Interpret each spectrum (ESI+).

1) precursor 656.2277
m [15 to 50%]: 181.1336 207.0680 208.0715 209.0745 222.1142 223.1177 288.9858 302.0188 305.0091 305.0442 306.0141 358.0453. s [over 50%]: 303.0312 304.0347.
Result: No confident match or formula. Elutes at 370 s.

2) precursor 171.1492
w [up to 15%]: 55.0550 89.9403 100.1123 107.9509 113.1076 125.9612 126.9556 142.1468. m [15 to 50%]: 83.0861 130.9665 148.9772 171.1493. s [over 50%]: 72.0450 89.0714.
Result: Ion C9H19N2O+, likely [M+H]+ of C9H18N2O; structure open. Elutes at 372 s.
Peaks: 55.0550 = C4H7+; 72.0450 = C3H6NO+ (C6H13N lost); 83.0861 = C6H11+ (C3H8N2O lost); 89.0714 = C3H9N2O+ (C6H10 lost); 100.1123 = C6H14N+ (C3H5NO lost); 113.1076 = C6H13N2+ (C3H6O lost); 171.1493 = precursor
Ranked candidates for C9H18N2O [M+H]+: 49% 3-Cyclohexyl-1,1-dimethylurea, CN(C)C(=O)NC1CCCCC1; 51% none of these

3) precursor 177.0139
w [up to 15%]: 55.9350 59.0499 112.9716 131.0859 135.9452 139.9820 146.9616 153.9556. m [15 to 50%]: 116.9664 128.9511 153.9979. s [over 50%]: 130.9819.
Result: Likely inorganic or metal-containing ion. Elutes at 373 s.

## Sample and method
Mass spectrometer: Q Exactive HF
Study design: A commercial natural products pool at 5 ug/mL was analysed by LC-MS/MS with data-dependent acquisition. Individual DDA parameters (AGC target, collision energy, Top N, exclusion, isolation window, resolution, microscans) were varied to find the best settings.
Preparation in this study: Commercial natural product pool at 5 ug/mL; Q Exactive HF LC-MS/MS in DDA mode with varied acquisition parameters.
Method: DDA, NCE 40
Dose: 5 ug/mL
Material: commercial natural products pool
Title: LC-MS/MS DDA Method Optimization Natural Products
Keywords: Natural compounds, Parameters, DDA
Repository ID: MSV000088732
